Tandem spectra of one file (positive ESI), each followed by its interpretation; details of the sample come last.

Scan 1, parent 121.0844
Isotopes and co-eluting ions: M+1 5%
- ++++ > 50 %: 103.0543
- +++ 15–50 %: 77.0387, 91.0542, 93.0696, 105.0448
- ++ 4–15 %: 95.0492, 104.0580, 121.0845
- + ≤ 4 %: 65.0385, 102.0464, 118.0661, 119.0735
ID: Ion formula probably C8H10N+. What was isolated is the M+1 isotope of that ion. Estimated probability 0.90. Eluted at 539 s. Collision energy 20.

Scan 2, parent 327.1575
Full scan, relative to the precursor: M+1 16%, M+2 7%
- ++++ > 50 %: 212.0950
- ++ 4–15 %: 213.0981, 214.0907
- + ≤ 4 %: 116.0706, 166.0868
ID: Candidate ion formulas, none certain: C12H27N2O6S+, score 0.27. Eluted at 540 s. Collision energy 20.

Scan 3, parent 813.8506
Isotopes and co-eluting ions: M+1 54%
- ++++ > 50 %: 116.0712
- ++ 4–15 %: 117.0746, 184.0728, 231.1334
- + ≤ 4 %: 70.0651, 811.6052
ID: Reads as multiply charged ion. This ion alone may not settle the call. Estimated probability 0.90. Eluted at 541 s. Collision energy 20.

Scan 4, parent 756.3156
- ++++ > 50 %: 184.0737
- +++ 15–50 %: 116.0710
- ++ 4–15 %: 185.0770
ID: Reads as multiply charged ion. This ion alone may not settle the call. Estimated probability 0.90. Eluted at 541 s. Collision energy 20.

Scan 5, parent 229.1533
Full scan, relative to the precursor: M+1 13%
- ++++ > 50 %: 116.0710 [C5H10NO2+]
- +++ 15–50 %: 70.0650 [C4H8N+]
- ++ 4–15 %: 117.0744, 142.0868 [C7H12NO2+ loss of C4H9NO], 229.1548 [precursor]
ID: C11H21N2O3+; most likely C11H20N2O3 as [M+H]+. No structure assigned. Class: Carboxylic acids and derivatives. Estimated probability 0.84. Eluted at 542 s. Collision energy 20.

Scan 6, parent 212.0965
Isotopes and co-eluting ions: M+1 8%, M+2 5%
- ++++ > 50 %: 212.0954 [precursor]
- +++ 15–50 %: 72.0809 [C4H10N+], 90.0915 [C4H12NO+], 123.0113 [C3H7O3S+ loss of C4H11NO]
- ++ 4–15 %: 168.0686 [C5H14NO3S+ loss of C2H4O]
- + ≤ 4 %: 88.0756 [C4H10NO+], 166.0532 [C5H12NO3S+ loss of C2H6O]
ID: Ion formula C7H18NO4S+; adduct and structure open. Class: Organic sulfonic acids and derivatives. Estimated probability 1.00. Eluted at 545 s. Collision energy 20.
Candidates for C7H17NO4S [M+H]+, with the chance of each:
- C[N+](C)(CCO)CCCS(=O)(=O)[O-], p=0.30
- something else, p=0.70

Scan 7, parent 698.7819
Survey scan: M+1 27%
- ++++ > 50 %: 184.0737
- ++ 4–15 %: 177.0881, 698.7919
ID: Reads as multiply charged ion. This ion alone may not settle the call. Estimated probability 0.90. Eluted at 546 s. Collision energy 20.

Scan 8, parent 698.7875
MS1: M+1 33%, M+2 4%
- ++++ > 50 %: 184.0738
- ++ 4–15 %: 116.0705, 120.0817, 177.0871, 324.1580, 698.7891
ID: Reads as multiply charged ion. This ion alone may not settle the call. Estimated probability 0.90. Eluted at 548 s. Collision energy 20.

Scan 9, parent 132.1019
- ++++ > 50 %: 86.0965 [C5H12N+ loss of CH2O2]
- +++ 15–50 %: 73.0654 [C4H9O+ loss of C2H5NO], 103.0541
ID: C6H14NO2+; most likely C6H13NO2 as [M+H]+. No structure assigned. Estimated probability 0.85. Eluted at 549 s. Collision energy 20.
Candidates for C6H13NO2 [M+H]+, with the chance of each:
- Isoleucine, CCC(C)C(N)C(=O)O, p=0.27
- Leucine, CC(C)CC(N)C(=O)O, p=0.06
- something else, p=0.67

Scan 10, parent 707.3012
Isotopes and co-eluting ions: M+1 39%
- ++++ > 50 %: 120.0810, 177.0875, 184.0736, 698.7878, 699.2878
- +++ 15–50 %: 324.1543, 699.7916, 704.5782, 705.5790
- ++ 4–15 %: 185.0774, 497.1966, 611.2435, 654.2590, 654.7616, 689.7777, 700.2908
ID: Reads as multiply charged ion. This ion alone may not settle the call. Estimated probability 0.90. Eluted at 552 s. Collision energy 20.

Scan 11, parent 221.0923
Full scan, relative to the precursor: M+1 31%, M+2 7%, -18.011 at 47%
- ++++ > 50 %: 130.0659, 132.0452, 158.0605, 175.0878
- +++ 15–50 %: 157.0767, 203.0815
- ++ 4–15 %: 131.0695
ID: Losses from the precursor: H2O to 203.0815, CH2O2 to 175.0878, CH2O2 + H2O to 157.0767. Low-mass fragments fit 130.0659 C9H8N+. Eluted at 552 s. Collision energy 20.

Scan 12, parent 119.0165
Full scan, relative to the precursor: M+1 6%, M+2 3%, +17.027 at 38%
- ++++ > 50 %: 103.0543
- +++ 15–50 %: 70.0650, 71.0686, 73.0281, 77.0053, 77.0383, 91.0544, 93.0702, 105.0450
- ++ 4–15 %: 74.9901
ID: Losses from the precursor: C2H2O to 77.0053. Low-mass fragments fit 73.0281 C3H5O2+. Eluted at 554 s. Collision energy 20.

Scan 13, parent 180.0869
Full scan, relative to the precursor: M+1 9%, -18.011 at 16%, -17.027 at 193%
- ++++ > 50 %: 68.0499 [C4H6N+], 69.0340 [C4H5O+], 73.0109, 85.0284 [C4H5O2+ loss of C2H9NO3], 88.0390 [C3H6NO2+ loss of C3H8O3], 91.0213
ID: Ion formula probably C6H14NO5+. Estimated probability 0.69. Eluted at 555 s. Collision energy 20.
Candidates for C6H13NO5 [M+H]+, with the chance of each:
- Kanosamine, NC(C(O)C=O)C(O)C(O)CO, p=0.12
- 2-amino-6-(hydroxymethyl)oxane-3,4,5-triol, NC1OC(CO)C(O)C(O)C1O, p=0.06
- 1-amino-3,4,5,6-tetrahydroxyhexan-2-one, NCC(=O)C(O)C(O)C(O)CO, p=0.05
- something else, p=0.77

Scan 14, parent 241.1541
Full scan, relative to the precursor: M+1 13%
- ++++ > 50 %: 241.1544 [precursor]
- ++ 4–15 %: 70.0653 [C4H8N+], 84.0800 [C5H10N+], 196.0952 [C10H14NO3+ loss of C2H7N]
ID: Ion formula probably C12H21N2O3+. Estimated probability 0.90. Eluted at 556 s. Collision energy 20.

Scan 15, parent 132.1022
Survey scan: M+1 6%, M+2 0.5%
- ++++ > 50 %: 86.0963 [C5H12N+ loss of CH2O2]
- +++ 15–50 %: 84.0806 [C5H10N+ loss of CH4O2]
- ++ 4–15 %: 87.0998
- + ≤ 4 %: 87.0262, 130.0867
ID: [M+H]+ of C6H13NO2; a weak lead is Leucine, CC(C)CC(N)C(=O)O or something close to it. Class: Carboxylic acids and derivatives. Estimated probability 0.59. Eluted at 557 s. Collision energy 20.
Candidates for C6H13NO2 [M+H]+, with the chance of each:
- Leucine, CC(C)CC(N)C(=O)O, p=0.59
- Isoleucine, CCC(C)C(N)C(=O)O, p=0.09
- something else, p=0.32

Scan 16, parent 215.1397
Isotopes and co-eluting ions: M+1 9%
- ++++ > 50 %: 72.0805 [C4H10N+]
- ++ 4–15 %: 73.0839, 144.0817 [C10H10N+ loss of H9NO3], 213.0989, 215.1396 [precursor]
ID: Ion formula probably C10H19N2O3+. Estimated probability 0.73. Eluted at 558 s. Collision energy 20.

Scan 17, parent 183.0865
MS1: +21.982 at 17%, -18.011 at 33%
- ++++ > 50 %: 69.0336 [C4H5O+]
- +++ 15–50 %: 111.0442 [C6H7O2+ loss of H8O4]
ID: [M+H]+ of C6H14O6; a weak lead is Mannitol, OCC(O)C(O)C(O)C(O)CO or something close to it. Class: Organooxygen compounds. A better scan would help confirm this. Estimated probability 0.54. Eluted at 558 s. Collision energy 20.
Candidates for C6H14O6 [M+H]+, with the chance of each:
- Mannitol, OCC(O)C(O)C(O)C(O)CO, p=0.54
- something else, p=0.46

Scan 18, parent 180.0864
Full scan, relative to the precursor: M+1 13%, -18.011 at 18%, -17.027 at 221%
- ++++ > 50 %: 69.0332 [C4H5O+], 85.0281 [C4H5O2+ loss of C2H9NO3], 91.0206
ID: Ion formula probably C6H14NO5+. Estimated probability 0.89. Eluted at 559 s. Collision energy 20.

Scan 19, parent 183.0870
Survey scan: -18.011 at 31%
- ++++ > 50 %: 69.0332 [C4H5O+]
- +++ 15–50 %: 83.0496 [C5H7O+], 111.0438 [C6H7O2+ loss of H8O4]
ID: [M+H]+ of C6H14O6; a weak lead is Mannitol, OCC(O)C(O)C(O)C(O)CO or something close to it. Estimated probability 0.58. Eluted at 561 s. Collision energy 20.
Candidates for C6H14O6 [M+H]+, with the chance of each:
- Mannitol, OCC(O)C(O)C(O)C(O)CO, p=0.58
- something else, p=0.42

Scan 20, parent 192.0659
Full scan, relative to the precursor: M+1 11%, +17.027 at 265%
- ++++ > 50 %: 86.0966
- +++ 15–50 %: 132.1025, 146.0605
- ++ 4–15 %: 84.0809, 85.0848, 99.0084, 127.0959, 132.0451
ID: Ion formula C10H10NO3+; adduct and structure open. This ion alone may not settle the call. Much of the strong signal is not assigned to this ion. Eluted at 563 s. Collision energy 20.

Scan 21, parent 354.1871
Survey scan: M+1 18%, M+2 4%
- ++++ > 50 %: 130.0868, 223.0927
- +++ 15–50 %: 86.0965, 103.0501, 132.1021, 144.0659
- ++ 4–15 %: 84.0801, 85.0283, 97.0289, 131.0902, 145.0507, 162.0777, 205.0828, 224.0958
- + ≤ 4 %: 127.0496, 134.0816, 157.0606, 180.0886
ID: Low-mass fragments fit 86.0965 C5H12N+, 84.0801 C5H10N+. Candidate ion formulas, none certain: C13H28N3O8+, score 0.10. Eluted at 564 s. Collision energy 20.

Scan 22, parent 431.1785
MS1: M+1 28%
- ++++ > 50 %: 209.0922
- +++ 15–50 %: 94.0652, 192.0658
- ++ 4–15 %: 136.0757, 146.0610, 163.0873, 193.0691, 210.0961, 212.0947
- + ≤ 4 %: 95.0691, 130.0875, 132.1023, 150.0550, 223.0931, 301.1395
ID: Candidate ion formulas, none certain: C20H28N2NaO7+, score 0.14. Eluted at 564 s. Collision energy 20.

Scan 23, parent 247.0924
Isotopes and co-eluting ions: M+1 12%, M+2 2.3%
- ++++ > 50 %: 90.0549 [C3H8NO2+], 114.0666, 247.0923 [precursor]
- +++ 15–50 %: 85.0286 [C4H5O2+], 97.0285 [C5H5O2+], 111.0553 [C5H7N2O+], 115.0389 [C5H7O3+], 157.0613 [C6H9N2O3+ loss of C3H6O3]
- ++ 4–15 %: 69.0331 [C4H5O+], 70.0286 [C3H4NO+], 86.0965 [C5H12N+], 87.0553 [C3H7N2O+], 88.0393 [C3H6NO2+], 115.0502 [C4H7N2O2+], 118.0870 [C5H12NO2+], 132.1025 [C6H14NO2+], 133.0609 [C4H9N2O3+]
- + ≤ 4 %: 72.0808 [C4H10N+]
ID: [M+H]+ of C9H14N2O6; best candidate, uncertain: 5,6-Dihydrouridine, O=C1CCN(C2OC(CO)C(O)C2O)C(=O)N1. A better scan would help confirm this. Estimated probability 0.66. Eluted at 566 s. Collision energy 20.
Candidates, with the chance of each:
- 5,6-Dihydrouridine, O=C1CCN(C2OC(CO)C(O)C2O)C(=O)N1 as [M+H]+, p=0.66
- CC(NC(=O)NC1OC(CO)C(O)C1O)C(=O)O as [M+H-H2O]+, p=0.18
- something else, p=0.16

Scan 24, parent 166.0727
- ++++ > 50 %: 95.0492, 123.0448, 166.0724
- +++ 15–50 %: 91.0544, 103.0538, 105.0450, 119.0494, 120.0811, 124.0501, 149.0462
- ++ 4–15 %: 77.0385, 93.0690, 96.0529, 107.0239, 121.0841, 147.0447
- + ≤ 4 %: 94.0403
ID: C6H8N5O+; most likely C6H7N5O as [M+H]+. No structure assigned. The spectrum may be mixed. Eluted at 568 s. Collision energy 20.

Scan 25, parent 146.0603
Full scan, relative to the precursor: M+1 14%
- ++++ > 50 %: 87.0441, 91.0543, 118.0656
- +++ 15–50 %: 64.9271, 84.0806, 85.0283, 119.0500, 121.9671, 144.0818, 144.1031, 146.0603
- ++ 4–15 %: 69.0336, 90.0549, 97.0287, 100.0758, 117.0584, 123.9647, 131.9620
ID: Ion formula probably C9H8NO+. Much of the strong signal is not assigned to this ion. Eluted at 571 s. Collision energy 20.

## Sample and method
Source: Homo sapiens
MS platform: Bruker Impact II QqTOF
Preparation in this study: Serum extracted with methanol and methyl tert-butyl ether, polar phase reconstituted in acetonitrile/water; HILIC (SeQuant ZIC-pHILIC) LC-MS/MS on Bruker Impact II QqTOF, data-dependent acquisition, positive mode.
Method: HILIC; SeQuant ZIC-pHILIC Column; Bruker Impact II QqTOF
Clinical group: decompensated NAFLD-related cirrhosis
Material: serum
This injection: chromatography: HILIC; SeQuant ZIC-pHILIC Column
Title: Cirrhosis-related metabolomics study
